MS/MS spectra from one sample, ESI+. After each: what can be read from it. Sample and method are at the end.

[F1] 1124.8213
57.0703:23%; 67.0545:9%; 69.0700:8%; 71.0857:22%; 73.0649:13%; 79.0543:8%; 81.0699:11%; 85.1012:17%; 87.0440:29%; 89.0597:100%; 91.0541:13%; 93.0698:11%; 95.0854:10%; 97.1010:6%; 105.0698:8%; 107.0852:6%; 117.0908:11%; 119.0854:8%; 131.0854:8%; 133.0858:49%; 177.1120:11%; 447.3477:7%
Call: Likely formula C56H114O20 ([M+NH4]+, ion C56H118NO20+). This scan alone may not settle the call. Retention time: 8.7 min.
Candidates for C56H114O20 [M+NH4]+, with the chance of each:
  CCCCCCCCCCCCCCCCCCOCCOCCOCCOCCOCCOCCOCCOCCOCCOCCOCCOCCOCCOCCOCCOCCOCCOCCOCCO 0.30
  none of these 0.70
Fragment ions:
  57.0703 C4H9+
  67.0545 C5H7+
  69.0700 C5H9+
  71.0857 C5H11+
  73.0649 C4H9O+
  79.0543 C6H7+
  81.0699 C6H9+
  85.1012 C6H13+
  87.0440 C4H7O2+
  89.0597 C4H9O2+
  91.0541 C7H7+
  93.0698 C7H9+
  95.0854 C7H11+
  97.1010 C7H13+
  105.0698 C8H9+
  107.0852 C8H11+
  117.0908 C6H13O2+
  119.0854 C9H11+
  131.0854 C10H11+
  177.1120 C8H17O4+
  447.3477 C28H47O4+

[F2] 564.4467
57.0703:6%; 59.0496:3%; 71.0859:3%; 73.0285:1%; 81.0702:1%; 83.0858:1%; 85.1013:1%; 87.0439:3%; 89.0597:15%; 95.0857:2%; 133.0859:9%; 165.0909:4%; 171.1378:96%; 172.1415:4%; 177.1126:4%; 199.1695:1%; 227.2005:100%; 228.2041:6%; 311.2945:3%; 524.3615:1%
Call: Likely CCCCCCCCCCCC(=O)OCCOCCOCCOCCOCCOC(=O)CCCCCCC or a close isomer (C30H58O8, [M+NH4]+). Class: Glycerolipids. Retention time: 8.8 min.
Candidates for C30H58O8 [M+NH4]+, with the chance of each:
  CCCCCCCCCCCC(=O)OCCOCCOCCOCCOCCOC(=O)CCCCCCC 0.71
  CCCCCCCCCCCC(=O)OCCOCCOCCOCCOCCOC(=O)C(CC)CCCC 0.07
  none of these 0.22
Fragment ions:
  57.0703 C4H9+
  171.1378 C10H19O2+
  227.2005 C14H27O2+

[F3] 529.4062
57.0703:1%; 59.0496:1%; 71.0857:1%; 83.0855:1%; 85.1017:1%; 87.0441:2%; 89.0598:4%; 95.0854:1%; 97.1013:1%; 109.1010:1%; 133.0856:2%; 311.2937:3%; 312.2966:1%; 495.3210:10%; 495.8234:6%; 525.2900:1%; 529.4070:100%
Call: Ion formula C28H58NaO7+; adduct and structure open. This ion alone may not settle the call. Retention time: 8.4 min.

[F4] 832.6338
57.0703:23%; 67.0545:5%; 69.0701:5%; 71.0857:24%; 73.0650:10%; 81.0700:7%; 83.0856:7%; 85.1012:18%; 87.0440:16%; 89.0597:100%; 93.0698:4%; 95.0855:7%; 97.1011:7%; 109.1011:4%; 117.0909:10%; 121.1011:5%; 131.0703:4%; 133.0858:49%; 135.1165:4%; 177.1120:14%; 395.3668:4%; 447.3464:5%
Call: Tentatively CCCCCCCCCCCCCCCCOCCOCCOCCOCCOCCOCCOCCOCCOCCOCCOCCOCCOCCO or a related isomer (C42H86O14, [M+NH4]+). Class: Organooxygen compounds. Retention time: 8.3 min.
Candidates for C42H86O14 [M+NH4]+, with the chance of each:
  CCCCCCCCCCCCCCCCOCCOCCOCCOCCOCCOCCOCCOCCOCCOCCOCCOCCOCCO 0.54
  none of these 0.46
Fragment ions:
  57.0703 C4H9+
  67.0545 C5H7+
  69.0701 C5H9+
  71.0857 C5H11+
  73.0650 C4H9O+
  81.0700 C6H9+
  83.0856 C6H11+
  85.1012 C6H13+
  87.0440 C4H7O2+
  89.0597 C4H9O2+
  93.0698 C7H9+
  95.0855 C7H11+
  97.1011 C7H13+
  109.1011 C8H13+
  117.0909 C6H13O2+
  121.1011 C9H13+
  131.0703 C6H11O3+
  135.1165 C10H15+
  177.1120 C8H17O4+
  395.3668 C29H47+
  447.3464 C28H47O4+

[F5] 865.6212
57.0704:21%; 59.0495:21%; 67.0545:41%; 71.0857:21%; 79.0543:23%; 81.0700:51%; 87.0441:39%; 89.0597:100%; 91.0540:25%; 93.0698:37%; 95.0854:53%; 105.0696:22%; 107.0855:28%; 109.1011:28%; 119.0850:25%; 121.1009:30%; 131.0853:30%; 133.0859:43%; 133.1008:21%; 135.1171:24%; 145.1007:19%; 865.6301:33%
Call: Likely formula C44H90O14 ([M+Na]+, ion C44H90NaO14+). This ion alone may not settle the call. Retention time: 8.9 min.
Fragment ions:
  57.0704 C4H9+
  59.0495 C3H7O+
  67.0545 C5H7+
  71.0857 C5H11+
  79.0543 C6H7+
  81.0700 C6H9+
  87.0441 C4H7O2+
  89.0597 C4H9O2+
  91.0540 C7H7+
  93.0698 C7H9+
  95.0854 C7H11+
  105.0696 C8H9+
  107.0855 C8H11+
  109.1011 C8H13+
  119.0850 C9H11+
  121.1009 C9H13+
  131.0853 C10H11+
  135.1171 C10H15+
  145.1007 C11H13+
  865.6301 C44H90NaO14+ precursor

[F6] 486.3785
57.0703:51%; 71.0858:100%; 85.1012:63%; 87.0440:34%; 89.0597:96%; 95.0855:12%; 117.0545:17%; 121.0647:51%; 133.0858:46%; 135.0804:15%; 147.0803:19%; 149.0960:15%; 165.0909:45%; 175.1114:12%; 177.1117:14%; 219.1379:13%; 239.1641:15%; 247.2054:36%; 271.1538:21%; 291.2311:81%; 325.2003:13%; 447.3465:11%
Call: Tentatively CCCCCCCCCc1ccc(CCOCCOCCOCCOCCOCCO)cc1 or a related isomer (C27H48O6, [M+NH4]+). Retention time: 7.4 min.
Fragment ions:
  57.0703 C4H9+
  71.0858 C5H11+
  85.1012 C6H13+
  87.0440 C4H7O2+
  95.0855 C7H11+
  117.0545 C5H9O3+
  121.0647 C8H9O+
  135.0804 C9H11O+
  147.0803 C10H11O+
  149.0960 C10H13O+
  165.0909 C10H13O2+
  175.1114 C12H15O+
  219.1379 C14H19O2+
  239.1641 C14H23O3+
  247.2054 C17H27O+
  271.1538 C14H23O5+

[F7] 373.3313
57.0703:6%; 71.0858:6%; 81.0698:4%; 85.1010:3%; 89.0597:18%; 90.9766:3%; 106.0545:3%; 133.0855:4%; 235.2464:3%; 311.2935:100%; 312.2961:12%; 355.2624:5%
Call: Likely 2-(2-hydroxyethoxy)ethyl octadecanoate, CCCCCCCCCCCCCCCCCC(=O)OCCOCCO or a close isomer (C22H44O4, [M+H]+). Class: Fatty Acyls. Retention time: 8.8 min.
Candidates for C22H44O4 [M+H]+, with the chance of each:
  2-(2-hydroxyethoxy)ethyl octadecanoate, CCCCCCCCCCCCCCCCCC(=O)OCCOCCO 0.74
  2-(2-hydroxyethoxy)ethyl 16-methylheptadecanoate, CC(C)CCCCCCCCCCCCCCC(=O)OCCOCCO 0.03
  none of these 0.23
Fragment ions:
  57.0703 C4H9+
  71.0858 C5H11+
  81.0698 C6H9+
  311.2935 C20H39O2+ (loss of C2H6O2)

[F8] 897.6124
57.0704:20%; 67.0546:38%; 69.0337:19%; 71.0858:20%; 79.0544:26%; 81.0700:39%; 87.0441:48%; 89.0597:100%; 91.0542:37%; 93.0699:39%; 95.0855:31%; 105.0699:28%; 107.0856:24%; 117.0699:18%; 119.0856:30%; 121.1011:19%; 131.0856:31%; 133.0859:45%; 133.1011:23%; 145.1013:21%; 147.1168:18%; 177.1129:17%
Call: Likely formula C44H90O16 ([M+Na]+, ion C44H90NaO16+). This ion alone may not settle the call. Retention time: 7.5 min.
Fragment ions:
  57.0704 C4H9+
  67.0546 C5H7+
  69.0337 C4H5O+
  71.0858 C5H11+
  79.0544 C6H7+
  81.0700 C6H9+
  87.0441 C4H7O2+
  89.0597 C4H9O2+
  91.0542 C7H7+
  93.0699 C7H9+
  95.0855 C7H11+
  105.0699 C8H9+
  107.0856 C8H11+
  117.0699 C9H9+
  119.0856 C9H11+
  121.1011 C9H13+
  131.0856 C10H11+
  145.1013 C11H13+
  147.1168 C11H15+
  177.1129 C8H17O4+

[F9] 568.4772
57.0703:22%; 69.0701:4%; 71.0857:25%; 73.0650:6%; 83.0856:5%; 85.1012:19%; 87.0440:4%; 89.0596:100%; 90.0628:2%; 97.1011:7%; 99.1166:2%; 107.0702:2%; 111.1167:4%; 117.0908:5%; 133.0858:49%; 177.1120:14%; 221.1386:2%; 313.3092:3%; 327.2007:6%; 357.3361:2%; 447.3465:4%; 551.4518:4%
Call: Tentatively CCCCCCCCCCCCCCCCOCCOCCOCCOCCOCCOCCOCCO or a related isomer (C30H62O8, [M+NH4]+). Class: Organooxygen compounds. Retention time: 8.4 min.
Candidates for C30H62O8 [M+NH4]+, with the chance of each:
  CCCCCCCCCCCCCCCCOCCOCCOCCOCCOCCOCCOCCO 0.66
  none of these 0.34
Fragment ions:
  57.0703 C4H9+
  71.0857 C5H11+
  73.0650 C4H9O+
  83.0856 C6H11+
  85.1012 C6H13+
  87.0440 C4H7O2+
  97.1011 C7H13+
  117.0908 C6H13O2+
  327.2007 C14H31O8+
  551.4518 C30H63O8+ (loss of NH3)

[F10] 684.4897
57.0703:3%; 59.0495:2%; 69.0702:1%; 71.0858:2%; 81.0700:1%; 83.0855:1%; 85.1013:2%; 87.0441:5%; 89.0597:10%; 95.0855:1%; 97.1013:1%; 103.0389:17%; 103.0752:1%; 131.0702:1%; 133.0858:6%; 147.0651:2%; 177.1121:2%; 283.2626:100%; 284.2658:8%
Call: Likely CCCCCCCCCCCCCCCC(=O)OCCOCCOCCOCCOCCOCCOCCOCCOCC(=O)O or a close isomer (C34H66O12, [M+NH4]+). Class: Carboxylic acids and derivatives. Retention time: 7.9 min.
Candidates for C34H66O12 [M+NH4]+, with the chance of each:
  CCCCCCCCCCCCCCCC(=O)OCCOCCOCCOCCOCCOCCOCCOCCOCC(=O)O 0.72
  none of these 0.28
Fragment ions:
  87.0441 C4H7O2+
  89.0597 C4H9O2+
  103.0389 C4H7O3+
  283.2626 C18H35O2+

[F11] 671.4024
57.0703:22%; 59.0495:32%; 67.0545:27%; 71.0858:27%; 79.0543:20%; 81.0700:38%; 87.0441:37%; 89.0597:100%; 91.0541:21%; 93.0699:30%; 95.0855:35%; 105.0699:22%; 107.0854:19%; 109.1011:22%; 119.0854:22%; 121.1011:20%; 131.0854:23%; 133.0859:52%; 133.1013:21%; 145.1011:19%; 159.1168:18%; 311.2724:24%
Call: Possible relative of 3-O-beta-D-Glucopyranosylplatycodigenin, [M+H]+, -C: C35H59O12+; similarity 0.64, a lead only. Low-mass fragments fit 159.1168 C12H15+, 145.1011 C11H13+, 131.0854 C10H11+, 121.1011 C9H13+, 119.0854 C9H11+, 109.1011 C8H13+, 107.0854 C8H11+, 105.0699 C8H9+, 95.0855 C7H11+, 93.0699 C7H9+, 91.0541 C7H7+, 89.0597 C4H9O2+, 87.0441 C4H7O2+, 81.0700 C6H9+, 79.0543 C6H7+, 71.0858 C5H11+, 67.0545 C5H7+, 59.0495 C3H7O+, 57.0703 C4H9+. Retention time: 7.3 min.

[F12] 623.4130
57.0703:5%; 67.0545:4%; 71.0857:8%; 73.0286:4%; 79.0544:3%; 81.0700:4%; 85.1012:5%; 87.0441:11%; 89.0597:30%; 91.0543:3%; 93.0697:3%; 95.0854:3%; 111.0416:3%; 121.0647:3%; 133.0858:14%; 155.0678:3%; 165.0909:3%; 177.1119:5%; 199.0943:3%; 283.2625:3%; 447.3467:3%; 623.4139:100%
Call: Likely formula C33H60O9 ([M+Na]+, ion C33H60NaO9+). This ion alone may not settle the call. Retention time: 7.2 min.
Fragment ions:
  57.0703 C4H9+
  67.0545 C5H7+
  71.0857 C5H11+
  73.0286 C3H5O2+
  79.0544 C6H7+
  81.0700 C6H9+
  85.1012 C6H13+
  87.0441 C4H7O2+
  91.0543 C7H7+
  93.0697 C7H9+
  95.0854 C7H11+
  111.0416 C4H8NaO2+
  121.0647 C8H9O+
  155.0678 C6H12NaO3+
  165.0909 C10H13O2+
  199.0943 C8H16NaO4+
  283.2625 C18H35O2+
  447.3467 C28H47O4+
  623.4139 C33H60NaO9+ precursor

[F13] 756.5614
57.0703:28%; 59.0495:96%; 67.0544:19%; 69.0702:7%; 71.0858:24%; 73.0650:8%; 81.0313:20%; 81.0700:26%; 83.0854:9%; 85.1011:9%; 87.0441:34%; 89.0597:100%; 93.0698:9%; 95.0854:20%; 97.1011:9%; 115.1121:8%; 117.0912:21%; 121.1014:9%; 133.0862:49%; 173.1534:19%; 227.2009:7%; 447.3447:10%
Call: Likely the lipid HexCer 34:0;O4 (C40H79NO10, [M+Na]+). This ion alone may not settle the call. Retention time: 9.0 min.
Fragment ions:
  57.0703 C4H9+
  59.0495 C3H7O+
  67.0544 C5H7+
  69.0702 C5H9+
  71.0858 C5H11+
  73.0650 C4H9O+
  81.0313 C3H6NaO+
  81.0700 C6H9+
  83.0854 C6H11+
  85.1011 C6H13+
  87.0441 C4H7O2+
  93.0698 C7H9+
  95.0854 C7H11+
  97.1011 C7H13+
  115.1121 C7H15O+
  117.0912 C6H13O2+
  121.1014 C9H13+
  173.1534 C10H21O2+
  227.2009 C14H27O2+
  447.3447 C26H48NaO4+

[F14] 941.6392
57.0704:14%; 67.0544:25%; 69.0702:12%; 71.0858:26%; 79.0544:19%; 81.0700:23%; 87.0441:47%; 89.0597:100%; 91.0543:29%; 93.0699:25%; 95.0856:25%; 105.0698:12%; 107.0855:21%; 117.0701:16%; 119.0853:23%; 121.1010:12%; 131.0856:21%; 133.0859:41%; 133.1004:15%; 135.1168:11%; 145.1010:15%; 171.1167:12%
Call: Likely formula C46H94O17 ([M+Na]+, ion C46H94NaO17+). This ion alone may not settle the call. Retention time: 7.5 min.
Fragment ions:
  57.0704 C4H9+
  67.0544 C5H7+
  69.0702 C5H9+
  71.0858 C5H11+
  79.0544 C6H7+
  81.0700 C6H9+
  87.0441 C4H7O2+
  89.0597 C4H9O2+
  91.0543 C7H7+
  93.0699 C7H9+
  95.0856 C7H11+
  105.0698 C8H9+
  107.0855 C8H11+
  117.0701 C9H9+
  119.0853 C9H11+
  121.1010 C9H13+
  131.0856 C10H11+
  135.1168 C10H15+
  145.1010 C11H13+
  171.1167 C13H15+

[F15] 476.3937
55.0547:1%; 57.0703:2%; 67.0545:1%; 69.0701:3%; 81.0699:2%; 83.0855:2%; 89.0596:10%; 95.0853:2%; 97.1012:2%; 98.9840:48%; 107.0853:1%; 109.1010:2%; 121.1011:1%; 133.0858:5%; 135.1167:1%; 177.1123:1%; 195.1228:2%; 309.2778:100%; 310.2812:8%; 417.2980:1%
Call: Likely formula C26H50O6 ([M+NH4]+, ion C26H54NO6+). Some main peaks are unassigned, so the spectrum may be mixed. Retention time: 8.2 min.

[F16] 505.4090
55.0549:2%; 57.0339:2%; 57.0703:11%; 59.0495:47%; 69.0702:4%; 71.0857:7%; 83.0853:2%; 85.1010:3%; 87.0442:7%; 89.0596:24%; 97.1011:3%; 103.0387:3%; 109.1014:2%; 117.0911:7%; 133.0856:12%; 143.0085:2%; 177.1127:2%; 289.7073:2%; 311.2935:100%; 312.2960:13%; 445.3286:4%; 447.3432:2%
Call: Ranked ion formulas (unconfirmed): C28H57O7+, score 0.84. Top candidate: [M+H]+ of C28H56O7. Assuming C28H57O7+: assigned ions: 311.2935 C20H39O2+, 117.0911 C6H13O2+, 87.0442 C4H7O2+, 71.0857 C5H11+, 59.0495 C3H7O+, 57.0703 C4H9+. Retention time: 8.7 min.

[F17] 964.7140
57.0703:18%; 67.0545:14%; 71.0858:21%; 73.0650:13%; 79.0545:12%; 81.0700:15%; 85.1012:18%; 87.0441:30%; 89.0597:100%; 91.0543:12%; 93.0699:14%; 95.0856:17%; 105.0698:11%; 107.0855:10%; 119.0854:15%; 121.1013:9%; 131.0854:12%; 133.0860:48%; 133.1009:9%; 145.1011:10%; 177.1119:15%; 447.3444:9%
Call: Likely formula C48H98O17 ([M+NH4]+, ion C48H102NO17+). This scan alone may not settle the call. Retention time: 8.2 min.
Candidates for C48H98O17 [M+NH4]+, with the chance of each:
  CCCCCCCCCCCCCCCCOCCOCCOCCOCCOCCOCCOCCOCCOCCOCCOCCOCCOCCOCCOCCOCCO 0.30
  none of these 0.70
Fragment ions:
  57.0703 C4H9+
  67.0545 C5H7+
  71.0858 C5H11+
  73.0650 C4H9O+
  79.0545 C6H7+
  81.0700 C6H9+
  85.1012 C6H13+
  87.0441 C4H7O2+
  89.0597 C4H9O2+
  91.0543 C7H7+
  93.0699 C7H9+
  95.0856 C7H11+
  105.0698 C8H9+
  107.0855 C8H11+
  119.0854 C9H11+
  121.1013 C9H13+
  131.0854 C10H11+
  145.1011 C11H13+
  177.1119 C8H17O4+

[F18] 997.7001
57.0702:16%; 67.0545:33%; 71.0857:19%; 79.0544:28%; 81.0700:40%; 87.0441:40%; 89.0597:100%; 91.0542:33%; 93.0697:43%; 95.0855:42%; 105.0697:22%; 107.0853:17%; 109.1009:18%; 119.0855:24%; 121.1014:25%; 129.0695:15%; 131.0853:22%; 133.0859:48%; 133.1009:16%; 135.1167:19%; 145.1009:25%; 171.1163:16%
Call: Tentatively CCCCCCCCCCCCCCCCCCOCCOCCOCCOCCOCCOCCOCCOCCOCCOCCOCCOCCOCCOCCOCCOCCO or a related isomer (C50H102O17, [M+Na]+). This ion alone may not settle the call. Retention time: 8.8 min.
Fragment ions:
  57.0702 C4H9+
  67.0545 C5H7+
  71.0857 C5H11+
  79.0544 C6H7+
  81.0700 C6H9+
  87.0441 C4H7O2+
  89.0597 C4H9O2+
  91.0542 C7H7+
  93.0697 C7H9+
  95.0855 C7H11+
  105.0697 C8H9+
  107.0853 C8H11+
  109.1009 C8H13+
  119.0855 C9H11+
  121.1014 C9H13+
  129.0695 C10H9+
  131.0853 C10H11+
  135.1167 C10H15+
  145.1009 C11H13+
  171.1163 C13H15+

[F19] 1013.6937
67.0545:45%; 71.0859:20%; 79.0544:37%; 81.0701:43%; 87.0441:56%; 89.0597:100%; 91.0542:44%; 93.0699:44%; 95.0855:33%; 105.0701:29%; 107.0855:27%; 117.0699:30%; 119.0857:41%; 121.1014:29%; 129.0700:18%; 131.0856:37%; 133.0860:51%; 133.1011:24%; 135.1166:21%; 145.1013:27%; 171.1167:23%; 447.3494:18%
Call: Low-mass fragments fit 171.1167 C13H15+, 145.1013 C11H13+, 135.1166 C10H15+, 131.0856 C10H11+, 129.0700 C10H9+, 121.1014 C9H13+, 119.0857 C9H11+, 117.0699 C9H9+, 107.0855 C8H11+, 105.0701 C8H9+, 95.0855 C7H11+, 93.0699 C7H9+, 91.0542 C7H7+, 89.0597 C4H9O2+, 87.0441 C4H7O2+, 81.0701 C6H9+, 79.0544 C6H7+, 71.0859 C5H11+, 67.0545 C5H7+. Retention time: 8.2 min.

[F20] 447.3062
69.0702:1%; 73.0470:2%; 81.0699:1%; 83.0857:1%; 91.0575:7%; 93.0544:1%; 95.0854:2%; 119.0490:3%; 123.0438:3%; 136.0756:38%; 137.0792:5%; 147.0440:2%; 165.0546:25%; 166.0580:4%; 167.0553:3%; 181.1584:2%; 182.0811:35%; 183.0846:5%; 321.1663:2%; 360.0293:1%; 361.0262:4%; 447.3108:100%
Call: Low-mass fragments fit 136.0756 C8H10NO+, 123.0438 C7H7O2+. Retention time: 7.4 min.

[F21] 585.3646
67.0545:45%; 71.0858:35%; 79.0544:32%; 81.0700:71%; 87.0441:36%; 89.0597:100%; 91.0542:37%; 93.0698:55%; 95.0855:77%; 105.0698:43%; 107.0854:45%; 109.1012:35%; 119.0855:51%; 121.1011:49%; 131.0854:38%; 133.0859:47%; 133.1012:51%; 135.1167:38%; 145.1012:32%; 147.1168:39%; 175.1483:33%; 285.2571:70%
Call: Ranked ion formulas (unconfirmed): C31H53O10+, score 0.20; C30H54N2O7P+, score 0.09. Low-mass fragments fit 147.1168 C11H15+, 145.1012 C11H13+, 135.1167 C10H15+, 131.0854 C10H11+, 121.1011 C9H13+, 119.0855 C9H11+, 109.1012 C8H13+, 107.0854 C8H11+, 105.0698 C8H9+, 95.0855 C7H11+, 93.0698 C7H9+, 91.0542 C7H7+, 89.0597 C4H9O2+, 87.0441 C4H7O2+, 81.0700 C6H9+, 79.0544 C6H7+, 71.0858 C5H11+, 67.0545 C5H7+. Retention time: 7.3 min.

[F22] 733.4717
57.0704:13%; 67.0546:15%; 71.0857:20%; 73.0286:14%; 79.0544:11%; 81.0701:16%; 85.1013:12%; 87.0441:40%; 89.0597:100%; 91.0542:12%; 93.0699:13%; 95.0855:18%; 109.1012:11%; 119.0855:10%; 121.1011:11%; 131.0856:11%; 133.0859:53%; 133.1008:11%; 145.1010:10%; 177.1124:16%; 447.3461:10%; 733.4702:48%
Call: Ion formula probably C36H70NaO13+. This ion alone may not settle the call. Retention time: 7.5 min.
Fragment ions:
  57.0704 C4H9+
  67.0546 C5H7+
  71.0857 C5H11+
  73.0286 C3H5O2+
  79.0544 C6H7+
  81.0701 C6H9+
  85.1013 C6H13+
  87.0441 C4H7O2+
  89.0597 C4H9O2+
  91.0542 C7H7+
  93.0699 C7H9+
  95.0855 C7H11+
  109.1012 C8H13+
  119.0855 C9H11+
  121.1011 C9H13+
  131.0856 C10H11+
  145.1010 C11H13+
  177.1124 C8H17O4+
  447.3461 C26H48NaO4+
  733.4702 C36H70NaO13+ precursor

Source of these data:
Source: Homo sapiens
Instrument: Q Exactive
Study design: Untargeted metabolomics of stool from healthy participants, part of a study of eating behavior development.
Clinical group: healthy
Material: stool
Extract: ethanol-water (9:1)
Method: C18 RP-UHPLC, Q Exactive, positive mode
Data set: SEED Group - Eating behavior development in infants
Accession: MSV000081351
